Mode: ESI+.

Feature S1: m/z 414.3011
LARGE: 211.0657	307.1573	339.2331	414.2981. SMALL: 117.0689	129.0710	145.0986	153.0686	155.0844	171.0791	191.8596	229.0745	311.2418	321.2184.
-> Tentative composition C24H41NNaO3+. Another ion of the same compound would help confirm this. Eluted at 4.9 min.
Peak assignments: 414.2981 C24H41NNaO3+ (precursor) | 339.2331 C21H32NaO2+ | 129.0710 C10H9+

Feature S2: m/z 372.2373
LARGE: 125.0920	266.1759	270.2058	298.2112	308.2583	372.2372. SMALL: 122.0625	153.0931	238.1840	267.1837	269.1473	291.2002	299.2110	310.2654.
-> Tentative composition C19H34NO6+. Eluted at 3.4 min.

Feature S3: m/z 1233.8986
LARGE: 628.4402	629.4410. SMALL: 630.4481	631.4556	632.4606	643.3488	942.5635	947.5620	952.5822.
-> Ion formula C66H118N10NaO10+; adduct and structure open. Another ion of the same compound would help confirm this. Much of the strong signal is not assigned to this ion. Eluted at 4.8 min.

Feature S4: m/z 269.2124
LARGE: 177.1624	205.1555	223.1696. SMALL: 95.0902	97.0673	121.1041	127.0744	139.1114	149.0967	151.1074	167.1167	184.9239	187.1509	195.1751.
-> Tentative composition C16H29O3+. Eluted at 6.1 min.
Peak assignments: 223.1696 C14H23O2+ | 195.1751 C13H23O+ | 177.1624 C13H21+ | 139.1114 C9H15O+ | 127.0744 C7H11O2+

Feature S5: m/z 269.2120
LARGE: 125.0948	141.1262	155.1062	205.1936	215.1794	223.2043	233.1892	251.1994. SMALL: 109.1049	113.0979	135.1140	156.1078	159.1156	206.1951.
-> Tentative composition C16H29O3+. Eluted at 5.0 min.
Peak assignments: 251.1994 C16H27O2+ | 233.1892 C16H25O+ | 223.2043 C15H27O+ | 215.1794 C16H23+ | 205.1936 C15H25+ | 155.1062 C9H15O2+ | 141.1262 C9H17O+ | 125.0948 C8H13O+

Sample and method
Sample origin: Cyanobacteria
Instrument: maXis
Study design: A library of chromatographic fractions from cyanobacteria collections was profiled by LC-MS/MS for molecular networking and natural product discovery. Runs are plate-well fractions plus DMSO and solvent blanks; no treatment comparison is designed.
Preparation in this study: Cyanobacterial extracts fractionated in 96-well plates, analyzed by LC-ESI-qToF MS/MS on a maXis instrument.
Sample metadata: method: LC-ESI-qToF MS/MS, maXis
Title: Cyanobacteria
